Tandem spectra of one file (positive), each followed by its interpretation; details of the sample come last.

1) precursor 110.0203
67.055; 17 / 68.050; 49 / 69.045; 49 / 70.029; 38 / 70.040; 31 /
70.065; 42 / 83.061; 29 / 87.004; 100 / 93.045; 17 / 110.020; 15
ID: Fragments with one fitting formula: 70.029 C3H4NO+. Retention 5.9 min.

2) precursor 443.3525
69.070; 34 C5H9+ / 81.070; 30 C6H9+ / 83.086; 20 C6H11+ / 95.086; 31 C7H11+ / 97.101; 14 C7H13+ /
109.101; 21 C8H13+ / 139.076; 21 C8H11O2+ / 159.092; 16 / 165.091; 100 C10H13O2+ / 188.071; 41
ID: The ion is C29H47O3+. Class: Prenol lipids. A better scan would help confirm this. (p = 0.98). Retention 5.6 min.

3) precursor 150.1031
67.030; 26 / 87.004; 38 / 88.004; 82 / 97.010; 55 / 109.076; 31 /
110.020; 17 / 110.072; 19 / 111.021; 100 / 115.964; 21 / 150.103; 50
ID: Tentative composition C8H12N3+. This spectrum alone may not be enough to confirm it. Much of the strong signal is not assigned to this ion. Retention 6.1 min.

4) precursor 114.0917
59.037; 15 / 59.061; 17 / 70.065; 33 C4H8N+ loss of C2H4O / 72.045; 14 C3H6NO+ loss of C3H6 / 72.081; 17 C4H10N+ loss of C2H2O /
73.076; 15 / 74.060; 14 C3H8NO+ loss of C3H4 / 74.097; 16 / 83.061; 69 / 114.092; 100 C6H12NO+ (precursor)
ID: C6H12NO+; most likely C6H11NO as [M+H]+. No structure assigned. (p = 0.77). Retention 6.2 min.
Candidates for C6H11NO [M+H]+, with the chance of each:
- Caprolactam, OC1=NCCCCC1: 48%
- 3-iminohexan-2-one, CCCC(=N)C(C)=O: 6%
- other: 46%

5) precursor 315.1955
81.070; 12 C6H9+ / 147.081; 16 C10H11O+ / 149.096; 12 C10H13O+ / 187.112; 100 C13H15O+ / 188.116; 14 /
227.144; 11 C16H19O+ loss of C4H8O2 / 253.195; 11 C19H25+ loss of CH2O3 / 269.191; 28 C19H25O+ loss of CH2O2 / 271.206; 15 C19H27O+ loss of CO2 / 315.196; 80 C20H27O3+ (precursor)
ID: Tentatively CC(C)c1ccc2c(c1)C(=O)CC1C(C)(C(=O)O)CCCC21C or a related isomer (C20H26O3, [M+H]+). Class: Prenol lipids. (p = 0.57). Retention 5.7 min.
Candidates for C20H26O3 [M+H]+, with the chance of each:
- CC(C)c1ccc2c(c1)C(=O)CC1C(C)(C(=O)O)CCCC21C: 46%
- CC(C)c1ccc2c(c1)C(=O)CC1C(C)(OC=O)CCCC21C: 8%
- 12-Oxograndiflorenic acid, C=C1CC23CCC4C(C)(C(=O)O)CCCC4(C)C2=CC(=O)C1C3: 6%
- CC(C)c1ccc2c(c1)CC(=O)C1C(C)(C(=O)O)CCCC21C: 5%
- CC(C)c1ccc2c(c1)C(=O)CC1(C)C(C(=O)O)CCCC21C: 4%
- other: 31%

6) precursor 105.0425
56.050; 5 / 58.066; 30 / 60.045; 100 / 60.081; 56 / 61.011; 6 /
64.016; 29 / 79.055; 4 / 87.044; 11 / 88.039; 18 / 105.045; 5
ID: The ion is C4H6N2Na+. This ion alone may not settle the call. Retention 5.5 min.

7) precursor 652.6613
60.045; 100 C2H6NO+ / 67.055; 30 C5H7+ / 81.070; 40 C6H9+ / 95.086; 49 C7H11+ / 264.269; 47 C18H34N+ /
266.285; 56 C18H36N+ / 284.295; 91 C18H38NO+ / 368.389; 47 C24H50NO+ / 634.651; 81 C42H84NO2+ loss of H2O / 635.655; 47
ID: A weak lead: Cer 42:0;O2, C42H85NO3, [M+H]+. (p = 0.59). Retention 6.1 min.

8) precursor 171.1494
72.045; 51 C3H6NO+ loss of C6H13N / 83.086; 12 C6H11+ loss of C3H8N2O / 84.045; 8 C4H6NO+ loss of C5H13N / 86.097; 32 C5H12N+ loss of C4H7NO / 89.071; 81 C3H9N2O+ loss of C6H10 /
112.076; 7 C6H10NO+ loss of C3H9N / 130.051; 10 / 130.062; 6 / 132.102; 11 / 171.150; 100 C9H19N2O+ (precursor)
ID: C9H19N2O+; most likely C9H18N2O as [M+H]+. No structure assigned. (p = 0.90). Retention 6.0 min.
Candidates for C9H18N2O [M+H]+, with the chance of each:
- 3-Cyclohexyl-1,1-dimethylurea, CN(C)C(=O)NC1CCCCC1: 45%
- other: 55%

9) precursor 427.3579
60.081; 7 / 69.070; 7 C5H9+ / 85.029; 52 C4H5O2+ / 86.097; 8 / 95.086; 7 C7H11+ /
120.081; 9 / 165.091; 100 C10H13O2+ / 166.087; 7 / 166.095; 10 / 427.360; 15 C29H47O2+ (precursor)
ID: Tentative composition C29H47O2+. (p = 0.63). Retention 5.6 min.
Candidates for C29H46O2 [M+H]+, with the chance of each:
- CC(C)=CCCC(C)=CCCC(C)CCCC1(C)CCc2c(C)c(O)c(C)c(C)c2O1: 45%
- other: 55%

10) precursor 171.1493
72.045; 52 C3H6NO+ loss of C6H13N / 83.086; 11 C6H11+ loss of C3H8N2O / 84.045; 9 C4H6NO+ loss of C5H13N / 86.097; 21 C5H12N+ loss of C4H7NO / 89.071; 73 C3H9N2O+ loss of C6H10 /
112.076; 5 C6H10NO+ loss of C3H9N / 130.050; 9 / 130.062; 5 / 132.102; 5 / 171.150; 100 C9H19N2O+ (precursor)
ID: C9H19N2O+; most likely C9H18N2O as [M+H]+. No structure assigned. (p = 0.90). Retention 6.2 min.
Candidates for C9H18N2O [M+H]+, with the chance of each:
- 3-Cyclohexyl-1,1-dimethylurea, CN(C)C(=O)NC1CCCCC1: 45%
- other: 55%

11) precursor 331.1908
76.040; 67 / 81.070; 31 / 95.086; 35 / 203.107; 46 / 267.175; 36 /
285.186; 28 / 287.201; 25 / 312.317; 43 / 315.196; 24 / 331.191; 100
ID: Mass differences fit CO2 to 287.201, CH2O2 to 285.186, CH2O2 + H2O to 267.175. Fragments with one fitting formula: 95.086 C7H11+, 81.070 C6H9+, 76.040 C2H6NO2+. Retention 5.3 min.

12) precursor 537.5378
264.269; 17 C18H34N+ / 281.295; 29 C18H37N2+ / 282.280; 100 C18H36NO+ / 283.283; 19 / 299.306; 20 C18H39N2O+ /
300.310; 4 / 537.538; 3 C34H69N2O2+ (precursor)
ID: Tentatively N-[2-(hexadecanoylamino)ethyl]hexadecanamide, CCCCCCCCCCCCCCCC(=O)NCCNC(=O)CCCCCCCCCCCCCCC or a related isomer (C34H68N2O2, [M+H]+). Class: Fatty Acyls. (p = 0.67). Retention 6.2 min.
Candidates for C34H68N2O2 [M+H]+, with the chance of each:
- N-[2-(hexadecanoylamino)ethyl]hexadecanamide, CCCCCCCCCCCCCCCC(=O)NCCNC(=O)CCCCCCCCCCCCCCC: 67%
- other: 33%

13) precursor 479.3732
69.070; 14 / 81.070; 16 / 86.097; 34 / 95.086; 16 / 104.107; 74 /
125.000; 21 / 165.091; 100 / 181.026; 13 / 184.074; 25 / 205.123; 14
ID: Fragments with one fitting formula: 104.107 C5H14NO+, 95.086 C7H11+, 86.097 C5H12N+, 81.070 C6H9+, 69.070 C5H9+. Often a marker: 104.107 (choline); isomers are possible. Retention 5.2 min.

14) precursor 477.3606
57.070; 29 C4H9+ / 69.070; 25 C5H9+ / 71.086; 25 C5H11+ / 81.070; 37 C6H9+ / 83.086; 22 C6H11+ /
89.060; 28 / 95.086; 40 C7H11+ / 109.102; 28 C8H13+ / 165.091; 100 C10H13O2+ / 201.092; 98 C13H13O2+
ID: C29H49O5+; most likely C29H48O5 as [M+H]+. No structure assigned. Class: Prenol lipids. (p = 0.83). Retention 5.5 min.
Candidates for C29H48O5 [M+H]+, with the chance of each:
- CC1=C(C)C(=O)C(CCC(C)(O)CCCC(C)CCCC(C)CCCC(C)C(=O)O)=C(C)C1=O: 17%
- other: 83%

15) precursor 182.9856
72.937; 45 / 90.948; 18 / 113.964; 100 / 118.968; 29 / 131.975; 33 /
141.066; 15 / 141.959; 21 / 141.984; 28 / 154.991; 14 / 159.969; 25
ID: Reads as inorganic or metal-containing ion. (p = 0.80). Retention 5.8 min.

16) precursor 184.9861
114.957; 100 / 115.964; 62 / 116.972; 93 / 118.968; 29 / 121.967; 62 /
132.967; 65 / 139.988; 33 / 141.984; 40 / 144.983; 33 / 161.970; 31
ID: Reads as inorganic or metal-containing ion. (p = 0.80). Retention 6.2 min.

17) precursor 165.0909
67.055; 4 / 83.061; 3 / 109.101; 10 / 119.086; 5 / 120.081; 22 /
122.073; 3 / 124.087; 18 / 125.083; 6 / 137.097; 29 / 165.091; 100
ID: Mass differences fit CO to 137.097, CH2O2 to 119.086. Fragments with one fitting formula: 137.097 C9H13O+, 124.087 C6H10N3+, 120.081 C8H10N+, 119.086 C9H11+, 109.101 C8H13+, 67.055 C5H7+. Often a marker: 120.081 (phenylalanine immonium); isomers are possible. Retention 5.6 min.

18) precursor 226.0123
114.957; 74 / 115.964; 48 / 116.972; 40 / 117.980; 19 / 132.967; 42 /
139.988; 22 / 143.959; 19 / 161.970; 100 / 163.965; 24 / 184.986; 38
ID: Reads as inorganic or metal-containing ion. (p = 0.80). Retention 6.2 min.

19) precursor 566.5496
60.045; 68 C2H6NO+ / 81.070; 37 C6H9+ / 83.086; 29 C6H11+ / 95.086; 45 C7H11+ / 266.285; 67 C18H36N+ /
282.280; 84 C18H36NO+ / 284.295; 93 C18H38NO+ / 310.311; 59 C20H40NO+ / 548.542; 100 C36H70NO2+ loss of H2O / 549.546; 48
ID: The ion is C36H72NO3+. Class: Sphingolipids. A better scan would help confirm this. (p = 0.94). Retention 6.1 min.

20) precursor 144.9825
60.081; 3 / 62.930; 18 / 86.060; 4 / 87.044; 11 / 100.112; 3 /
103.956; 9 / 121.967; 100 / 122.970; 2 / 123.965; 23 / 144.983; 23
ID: Reads as inorganic or metal-containing ion. (p = 0.80). Retention 6.0 min.

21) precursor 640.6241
57.070; 15 C4H9+ / 60.045; 100 C2H6NO+ / 81.070; 16 C6H9+ / 95.086; 18 C7H11+ / 264.269; 40 C18H34N+ /
266.285; 16 C18H36N+ / 282.279; 44 C18H36NO+ / 300.290; 32 C18H38NO2+ / 622.614; 36 C40H80NO3+ loss of H2O / 623.618; 18
ID: A weak lead: Cer 40:0;O3, C40H81NO4, [M+H]+. (p = 0.51). Retention 5.8 min.

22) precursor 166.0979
83.061; 5 C4H7N2+ loss of C4H5NO / 120.081; 7 / 124.087; 100 C6H10N3+ loss of C2H2O / 125.071; 12 C6H9N2O+ loss of C2H3N / 125.083; 38 /
125.090; 12 / 126.067; 10 C5H8N3O+ loss of C3H4 / 149.071; 8 C8H9N2O+ loss of NH3 / 150.067; 5 C7H8N3O+ loss of CH4 / 166.098; 17 C8H12N3O+ (precursor)
ID: C8H12N3O+; most likely C8H11N3O as [M+H]+. No structure assigned. (p = 0.88). Retention 6.1 min.
Candidates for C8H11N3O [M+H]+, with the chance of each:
- N-(2,5-dimethylpyrimidin-4-yl)acetamide, CC(=O)Nc1nc(C)ncc1C (in silico): 9%
- CC(=O)Nc1cnc(C)nc1C (in silico): 4%
- CC(=O)Nc1nc(C)cnc1C (in silico): 4%
- other: 83%

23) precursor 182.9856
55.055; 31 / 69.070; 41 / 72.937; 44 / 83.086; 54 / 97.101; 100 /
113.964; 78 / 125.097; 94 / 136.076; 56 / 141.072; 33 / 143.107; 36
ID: Reads as inorganic or metal-containing ion. A better scan would help confirm this. (p = 0.78). Retention 5.4 min.

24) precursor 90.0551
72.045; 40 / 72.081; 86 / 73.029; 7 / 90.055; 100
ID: C3H8NO2+; most likely C3H7NO2 as [M+H]+. No structure assigned. Retention 5.5 min.

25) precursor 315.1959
57.070; 10 C4H9+ / 81.070; 10 C6H9+ / 95.086; 13 C7H11+ / 187.112; 100 C13H15O+ / 188.116; 14 /
266.285; 9 / 269.190; 14 C19H25O+ loss of CH2O2 / 296.295; 60 / 297.299; 20 / 315.196; 60 C20H27O3+ (precursor)
ID: Tentatively CC(C)c1ccc2c(c1)C(=O)CC1C(C)(C(=O)O)CCCC21C or a related isomer (C20H26O3, [M+H]+). Class: Prenol lipids. (p = 0.64). Retention 5.1 min.
Candidates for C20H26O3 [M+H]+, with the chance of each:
- CC(C)c1ccc2c(c1)C(=O)CC1C(C)(C(=O)O)CCCC21C: 45%
- other: 55%

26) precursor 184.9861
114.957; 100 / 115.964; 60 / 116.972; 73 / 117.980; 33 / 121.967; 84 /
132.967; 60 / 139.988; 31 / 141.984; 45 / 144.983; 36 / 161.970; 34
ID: Reads as inorganic or metal-containing ion. (p = 0.80). Retention 6.0 min.

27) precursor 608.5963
82.065; 5 C5H8N+ / 184.074; 4 / 224.238; 9 C15H30N+ / 236.238; 100 C16H30N+ / 237.241; 17 /
250.253; 22 C17H32N+ / 254.248; 10 C16H32NO+ / 264.269; 6 C18H34N+ / 268.300; 13 C18H38N+ / 340.358; 5 C22H46NO+
ID: C39H78NO3+; most likely C39H77NO3 as [M+H]+. No structure assigned. Class: Sphingolipids. (p = 0.93). Retention 5.7 min.

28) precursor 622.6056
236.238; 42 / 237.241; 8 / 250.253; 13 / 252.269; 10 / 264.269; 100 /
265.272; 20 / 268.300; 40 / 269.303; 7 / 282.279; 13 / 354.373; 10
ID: No confident match or formula. Retention 5.9 min.

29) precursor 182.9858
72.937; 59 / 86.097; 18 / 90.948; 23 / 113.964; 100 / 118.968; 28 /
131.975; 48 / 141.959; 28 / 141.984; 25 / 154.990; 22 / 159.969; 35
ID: Reads as inorganic or metal-containing ion. (p = 0.80). Retention 5.6 min.

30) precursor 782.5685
57.070; 7 C4H9+ / 69.070; 6 C5H9+ / 71.086; 5 C5H11+ / 81.070; 7 C6H9+ / 83.086; 6 C6H11+ /
86.097; 52 C5H12N+ / 95.086; 9 C7H11+ / 146.982; 100 C2H5NaO4P+ / 184.074; 79 / 599.501; 10 C37H68NaO4+
ID: C42H82NNaO8P+; most likely C42H82NO8P as [M+Na]+. No structure assigned. Class: Glycerophospholipids. (p = 0.74). Retention 5.5 min.

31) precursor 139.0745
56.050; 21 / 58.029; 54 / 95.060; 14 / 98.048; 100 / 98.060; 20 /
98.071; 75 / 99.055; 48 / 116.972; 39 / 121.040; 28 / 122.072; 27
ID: Fragments with one fitting formula: 122.072 C6H8N3+, 99.055 C4H7N2O+, 98.071 C4H8N3+, 98.060 C5H8NO+, 95.060 C5H7N2+. Retention 6.2 min.

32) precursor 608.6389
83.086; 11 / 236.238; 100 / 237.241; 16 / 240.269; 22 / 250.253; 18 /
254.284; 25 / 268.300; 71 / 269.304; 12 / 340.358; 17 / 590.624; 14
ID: Fragments with one fitting formula: 83.086 C6H11+. Retention 6.2 min.

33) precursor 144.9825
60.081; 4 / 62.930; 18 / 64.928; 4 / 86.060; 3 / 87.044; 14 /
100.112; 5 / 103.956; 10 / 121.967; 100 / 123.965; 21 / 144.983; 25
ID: Reads as inorganic or metal-containing ion. (p = 0.80). Retention 5.8 min.

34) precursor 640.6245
57.070; 25 C4H9+ / 60.045; 100 C2H6NO+ / 71.086; 22 C5H11+ / 81.070; 19 C6H9+ / 95.086; 26 C7H11+ /
264.269; 41 C18H34N+ / 266.285; 20 C18H36N+ / 282.279; 42 C18H36NO+ / 300.290; 26 C18H38NO2+ / 622.614; 39 C40H80NO3+ loss of H2O
ID: A weak lead: Cer 40:0;O3, C40H81NO4, [M+H]+. (p = 0.50). Retention 6.2 min.

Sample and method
Species: Mus musculus
Mass spectrometer: Q Exactive
Material: feces
Study: ApoE hypoxia additional mice for 3D mouse manuscript
